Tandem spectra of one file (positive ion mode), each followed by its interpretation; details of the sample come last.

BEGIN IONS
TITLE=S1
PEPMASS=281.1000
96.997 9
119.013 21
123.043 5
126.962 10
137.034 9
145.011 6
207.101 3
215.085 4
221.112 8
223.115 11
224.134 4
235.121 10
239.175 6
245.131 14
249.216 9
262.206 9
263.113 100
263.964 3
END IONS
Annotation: Composition C14H17O6+; not identified further. This scan alone may not settle the call. Much of the strong signal is not assigned to this ion. Elutes at 6.7 min.

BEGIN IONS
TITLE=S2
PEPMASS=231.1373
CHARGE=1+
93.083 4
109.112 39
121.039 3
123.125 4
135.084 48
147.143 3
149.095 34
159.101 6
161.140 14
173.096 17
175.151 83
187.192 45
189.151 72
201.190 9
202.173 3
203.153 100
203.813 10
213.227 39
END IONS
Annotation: Ion formula probably C15H19O2+. This scan alone may not settle the call. Much of the strong signal is not assigned to this ion. Elutes at 6.8 min.

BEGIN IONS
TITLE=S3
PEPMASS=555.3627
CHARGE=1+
166.082 3
169.014 3
216.102 7 C13H14NO2+
298.166 53 C15H24NO5+
341.233 12 C19H33O5+
423.345 100 C26H47O4+
497.226 2
523.289 2
537.385 5
END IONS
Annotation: C29H51N2O8+; most likely C29H50N2O8 as [M+H]+. No structure assigned. This scan alone may not settle the call. Elutes at 6.9 min.

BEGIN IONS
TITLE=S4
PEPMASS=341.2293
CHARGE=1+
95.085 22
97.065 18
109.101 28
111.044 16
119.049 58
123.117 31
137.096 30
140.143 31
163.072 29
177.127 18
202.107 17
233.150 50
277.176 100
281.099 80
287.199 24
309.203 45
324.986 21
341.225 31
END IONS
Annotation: Neutral losses: CH4O to 309.203, 3 H2O to 287.199. By mass alone: 140.143 C9H18N+, 123.117 C9H15+, 109.101 C8H13+, 95.085 C7H11+. Formula: undetermined. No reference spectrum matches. Elutes at 7.0 min.

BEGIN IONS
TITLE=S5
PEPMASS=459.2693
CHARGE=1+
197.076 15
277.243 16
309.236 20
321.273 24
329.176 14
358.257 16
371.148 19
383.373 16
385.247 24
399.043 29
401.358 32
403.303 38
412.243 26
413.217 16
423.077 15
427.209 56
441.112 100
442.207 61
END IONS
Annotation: Composition C22H39N2O8+; not identified further. This ion alone may not settle the call. Much of the strong signal is not assigned to this ion. Elutes at 7.1 min.

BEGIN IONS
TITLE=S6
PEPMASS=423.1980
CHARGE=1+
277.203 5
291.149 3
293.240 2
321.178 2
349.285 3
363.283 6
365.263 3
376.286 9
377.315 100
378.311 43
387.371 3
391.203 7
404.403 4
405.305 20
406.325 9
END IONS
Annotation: Composition C20H32NaO8+; not identified further. This ion alone may not settle the call. Much of the strong signal is not assigned to this ion. Elutes at 7.1 min.

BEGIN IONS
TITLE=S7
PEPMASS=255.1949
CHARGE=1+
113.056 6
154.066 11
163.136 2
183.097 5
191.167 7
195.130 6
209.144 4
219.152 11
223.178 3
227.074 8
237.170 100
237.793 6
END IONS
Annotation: Composition C15H27O3+; not identified further. This scan alone may not settle the call. Much of the strong signal is not assigned to this ion. Elutes at 7.1 min.

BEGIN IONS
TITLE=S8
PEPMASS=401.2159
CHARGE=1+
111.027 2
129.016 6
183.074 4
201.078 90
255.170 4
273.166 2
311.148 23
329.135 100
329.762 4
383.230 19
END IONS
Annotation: Composition C20H33O8+; not identified further. This scan alone may not settle the call. Much of the strong signal is not assigned to this ion. Elutes at 7.2 min.

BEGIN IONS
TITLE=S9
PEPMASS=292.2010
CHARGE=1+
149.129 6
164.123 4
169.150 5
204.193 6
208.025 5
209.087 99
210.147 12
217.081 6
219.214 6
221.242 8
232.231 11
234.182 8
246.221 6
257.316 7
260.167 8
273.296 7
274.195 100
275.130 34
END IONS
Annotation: Composition C16H26N3O2+; not identified further. This scan alone may not settle the call. Much of the strong signal is not assigned to this ion. Elutes at 7.3 min.

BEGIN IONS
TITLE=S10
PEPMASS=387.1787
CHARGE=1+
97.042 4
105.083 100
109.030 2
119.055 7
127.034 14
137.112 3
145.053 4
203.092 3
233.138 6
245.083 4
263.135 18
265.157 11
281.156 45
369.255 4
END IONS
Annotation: Ion formula probably C22H27O6+. This ion alone may not settle the call. Much of the strong signal is not assigned to this ion. Elutes at 7.4 min.

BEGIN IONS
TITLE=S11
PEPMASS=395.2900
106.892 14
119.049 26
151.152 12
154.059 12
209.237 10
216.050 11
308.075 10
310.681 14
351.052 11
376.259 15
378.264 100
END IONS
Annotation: Ion formula probably C23H35N6+. This scan alone may not settle the call. Elutes at 7.4 min.

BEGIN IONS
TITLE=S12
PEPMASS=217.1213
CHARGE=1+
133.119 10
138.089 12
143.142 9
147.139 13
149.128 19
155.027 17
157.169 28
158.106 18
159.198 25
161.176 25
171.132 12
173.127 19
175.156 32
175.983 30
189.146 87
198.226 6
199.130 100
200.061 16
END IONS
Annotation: Ion formula probably C14H17O2+. This scan alone may not settle the call. Much of the strong signal is not assigned to this ion. Elutes at 7.7 min.

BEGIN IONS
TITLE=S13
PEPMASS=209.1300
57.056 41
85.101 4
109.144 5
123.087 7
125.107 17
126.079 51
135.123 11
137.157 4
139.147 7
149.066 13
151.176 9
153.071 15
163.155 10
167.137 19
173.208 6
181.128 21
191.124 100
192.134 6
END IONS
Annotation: By mass alone: 163.155 C6H19N4O+, 125.107 C7H13N2+. Formula: undetermined. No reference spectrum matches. Elutes at 7.8 min.

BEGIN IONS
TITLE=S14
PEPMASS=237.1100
91.054 5 C7H7+
119.049 22 C8H7O+
121.065 5 C8H9O+
137.060 15 C8H9O2+
139.039 4
149.059 7 C9H9O2+
163.039 5 C9H7O3+
165.054 11 C9H9O3+
167.070 4 C9H11O3+
181.049 39 C9H9O4+
191.070 10 C11H11O3+
193.086 22 C11H13O3+
209.080 100 C11H13O4+
219.101 4
219.138 3
219.174 2
237.112 24 C13H17O4+ (precursor)
END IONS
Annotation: C13H17O4+; most likely C13H16O4 as [M+H]+. No structure assigned. Elutes at 7.9 min.

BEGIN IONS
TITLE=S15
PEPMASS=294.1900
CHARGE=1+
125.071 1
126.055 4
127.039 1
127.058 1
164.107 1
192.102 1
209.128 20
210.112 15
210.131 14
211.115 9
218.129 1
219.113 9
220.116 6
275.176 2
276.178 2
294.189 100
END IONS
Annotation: By mass alone: 125.071 C6H9N2O+. Formula: undetermined. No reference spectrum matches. Elutes at 8.0 min.

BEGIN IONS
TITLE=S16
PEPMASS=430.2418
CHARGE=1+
115.039 4 C5H7O3+ (*C(=O)CCC(=O)OC)
123.117 21 C9H15+
159.065 6 C7H11O4+ (*CCOC(=O)CCC(=O)OC)
176.091 7 C7H14NO4+
216.123 100 C10H18NO4+
242.138 5 C12H20NO4+
298.201 3
430.243 35 C21H36NO8+ (precursor)
END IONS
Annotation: Likely COC(=O)CCC(=O)OCCN1C(C)(C)CC(OC(=O)CCC(=O)OC)CC1(C)C (C21H35NO8, [M+H]+). Class: Carboxylic acids and derivatives. Elutes at 8.1 min.
Structure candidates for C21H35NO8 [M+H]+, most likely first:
- COC(=O)CCC(=O)OCCN1C(C)(C)CC(OC(=O)CCC(=O)OC)CC1(C)C: 0.76
- something else: 0.24

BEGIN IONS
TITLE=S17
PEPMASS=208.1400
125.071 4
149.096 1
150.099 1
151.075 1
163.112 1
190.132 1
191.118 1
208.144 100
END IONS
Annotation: Formula: undetermined. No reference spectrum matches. Elutes at 8.1 min.

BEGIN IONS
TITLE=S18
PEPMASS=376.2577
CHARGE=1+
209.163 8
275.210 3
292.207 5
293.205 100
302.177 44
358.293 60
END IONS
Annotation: Ion formula probably C21H34N3O3+. This ion alone may not settle the call. Elutes at 8.2 min.

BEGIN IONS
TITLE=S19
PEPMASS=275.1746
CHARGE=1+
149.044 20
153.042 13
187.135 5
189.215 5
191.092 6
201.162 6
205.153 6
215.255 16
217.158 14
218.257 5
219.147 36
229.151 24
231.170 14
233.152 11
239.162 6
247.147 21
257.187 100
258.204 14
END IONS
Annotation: Ion formula probably C16H23N2O2+. This scan alone may not settle the call. Much of the strong signal is not assigned to this ion. Elutes at 8.4 min.

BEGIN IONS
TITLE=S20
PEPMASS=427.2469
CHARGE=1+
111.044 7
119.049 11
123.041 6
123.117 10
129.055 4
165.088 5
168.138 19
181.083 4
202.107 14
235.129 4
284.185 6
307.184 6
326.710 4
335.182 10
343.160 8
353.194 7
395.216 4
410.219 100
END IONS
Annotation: Neutral losses: NH3 to 410.219. By mass alone: 123.117 C9H15+. Formula: undetermined. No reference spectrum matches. Elutes at 8.6 min.

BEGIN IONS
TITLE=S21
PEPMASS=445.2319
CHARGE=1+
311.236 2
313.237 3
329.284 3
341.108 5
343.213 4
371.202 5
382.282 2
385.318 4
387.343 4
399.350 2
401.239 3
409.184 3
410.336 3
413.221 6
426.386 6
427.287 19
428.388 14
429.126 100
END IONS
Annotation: Reads as siloxane background ion. This scan alone may not settle the call. Elutes at 8.6 min.

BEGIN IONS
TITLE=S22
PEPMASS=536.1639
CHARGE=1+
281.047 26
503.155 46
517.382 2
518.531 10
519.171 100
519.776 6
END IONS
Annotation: Reads as siloxane background ion. This scan alone may not settle the call. Elutes at 8.7 min.

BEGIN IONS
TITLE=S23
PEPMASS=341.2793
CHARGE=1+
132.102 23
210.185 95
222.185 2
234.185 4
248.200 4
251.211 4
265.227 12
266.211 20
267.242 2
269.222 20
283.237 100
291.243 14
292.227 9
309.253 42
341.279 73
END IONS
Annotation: Neutral losses: CH4O to 309.253. By mass alone: 132.102 C6H14NO2+. Candidate ion formulas, none certain: C19H37N2O3+, score 0.44. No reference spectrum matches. Elutes at 8.7 min.

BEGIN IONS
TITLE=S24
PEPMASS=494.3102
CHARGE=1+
118.122 26 C6H16NO+
135.080 54 C9H11O+
136.083 17
140.143 26 C9H18N+
141.146 10
173.096 17 C12H13O+
184.170 24 C11H22NO+
185.173 25
204.100 17 C12H14NO2+
209.116 52 C12H17O3+
226.131 15
338.253 14 C16H36NO6+
339.254 16 C20H35O4+
375.187 11
380.252 16
381.259 100
382.260 60 C21H36NO5+
409.163 26
END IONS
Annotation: Ion formula probably C27H44NO7+. Elutes at 8.8 min.

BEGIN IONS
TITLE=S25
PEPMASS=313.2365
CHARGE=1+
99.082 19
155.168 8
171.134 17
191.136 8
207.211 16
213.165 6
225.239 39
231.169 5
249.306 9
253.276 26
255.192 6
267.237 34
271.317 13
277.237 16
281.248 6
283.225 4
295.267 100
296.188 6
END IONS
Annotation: Ion formula probably C18H33O4+. Much of the strong signal is not assigned to this ion. Elutes at 8.8 min.

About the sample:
Species: Homo sapiens
MS platform: LTQ Orbitrap Velos
Study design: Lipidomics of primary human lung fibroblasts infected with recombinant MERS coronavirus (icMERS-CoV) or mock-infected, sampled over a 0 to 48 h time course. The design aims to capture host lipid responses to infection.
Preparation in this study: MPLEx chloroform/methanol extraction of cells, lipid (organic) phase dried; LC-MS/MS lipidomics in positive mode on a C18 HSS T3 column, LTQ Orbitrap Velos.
Sample metadata: treatment: mock infection (control); material: primary lung fibroblasts; method: lipidomics LC-MS/MS, HSST3 column, positive mode; time: 48 h
Dataset: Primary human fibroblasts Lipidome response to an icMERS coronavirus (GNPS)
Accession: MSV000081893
